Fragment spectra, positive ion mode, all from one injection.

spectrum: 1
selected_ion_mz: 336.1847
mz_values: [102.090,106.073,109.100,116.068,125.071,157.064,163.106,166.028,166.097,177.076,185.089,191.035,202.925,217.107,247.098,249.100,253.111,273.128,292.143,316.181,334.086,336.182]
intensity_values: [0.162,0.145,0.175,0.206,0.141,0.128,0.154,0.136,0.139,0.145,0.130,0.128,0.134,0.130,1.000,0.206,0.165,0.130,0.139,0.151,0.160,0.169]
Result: Tentatively Hydroxychloroquine, CCN(CCO)CCCC(C)Nc1ccnc2cc(Cl)ccc12 (C18H26ClN3O, [M+H]+). tR 3.1 min.

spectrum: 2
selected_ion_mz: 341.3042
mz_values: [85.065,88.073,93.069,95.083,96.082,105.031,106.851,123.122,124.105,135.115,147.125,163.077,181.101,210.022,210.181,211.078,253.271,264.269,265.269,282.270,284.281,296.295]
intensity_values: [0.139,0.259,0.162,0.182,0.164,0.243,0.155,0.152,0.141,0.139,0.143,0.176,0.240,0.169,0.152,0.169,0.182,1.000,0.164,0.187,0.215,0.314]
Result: By mass alone: 93.069 C7H9+. tR 7.3 min.

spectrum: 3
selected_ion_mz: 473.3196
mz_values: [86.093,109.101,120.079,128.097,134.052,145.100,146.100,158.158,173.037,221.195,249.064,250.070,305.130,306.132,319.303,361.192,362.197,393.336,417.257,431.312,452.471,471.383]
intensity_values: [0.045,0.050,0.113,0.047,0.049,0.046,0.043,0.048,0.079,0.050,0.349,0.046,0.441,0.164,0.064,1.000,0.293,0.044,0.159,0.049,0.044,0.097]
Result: C29H46O3P+; most likely C29H45O3P as [M+H]+. No structure assigned. Likely class: Benzene and substituted derivatives. A better scan would help confirm this. tR 10.0 min.
Peak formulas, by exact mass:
109.101 = C8H13+
173.037 = C7H10O3P+
305.130 = C17H22O3P+
361.192 = C21H30O3P+
417.257 = C25H38O3P+ (loss of C4H8)
Possible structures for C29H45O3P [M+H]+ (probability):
0.24 bis(2,4-ditert-butylphenyl) methyl phosphite, COP(Oc1ccc(C(C)(C)C)cc1C(C)(C)C)Oc1ccc(C(C)(C)C)cc1C(C)(C)C
0.07 CC(C)(C)c1ccc(OP(C)(=O)Oc2ccc(C(C)(C)C)cc2C(C)(C)C)c(C(C)(C)C)c1
0.03 Cc1cc(C(C)(C)C)c(OP(O)Oc2ccc(C(C)(C)C)cc2C(C)(C)C)c(C(C)(C)C)c1
0.66 other

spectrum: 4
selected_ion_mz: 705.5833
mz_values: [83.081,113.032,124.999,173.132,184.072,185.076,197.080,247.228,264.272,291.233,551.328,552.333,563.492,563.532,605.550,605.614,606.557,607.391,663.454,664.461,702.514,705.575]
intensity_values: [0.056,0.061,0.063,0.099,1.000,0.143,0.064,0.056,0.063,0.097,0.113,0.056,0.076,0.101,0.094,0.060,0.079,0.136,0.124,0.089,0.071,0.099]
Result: By mass alone: 173.132 C13H17+. tR 10.8 min.

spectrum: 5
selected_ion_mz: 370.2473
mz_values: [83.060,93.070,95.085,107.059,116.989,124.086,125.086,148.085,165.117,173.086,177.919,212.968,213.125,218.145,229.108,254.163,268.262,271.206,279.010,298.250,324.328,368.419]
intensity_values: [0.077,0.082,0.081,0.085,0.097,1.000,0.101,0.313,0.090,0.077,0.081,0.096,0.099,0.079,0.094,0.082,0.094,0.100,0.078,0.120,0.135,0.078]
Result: By mass alone: 93.070 C7H9+, 83.060 C4H7N2+. tR 13.4 min.

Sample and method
Organism listed for the study: Pseudomonas aeruginosa group
Acquired on: maXis
Setting: pH 6.5
Material: sputum culture in artificial CF medium
Health: cystic fibrosis
Study: WinCF pH Experiments
Keywords: cystic fibrosis
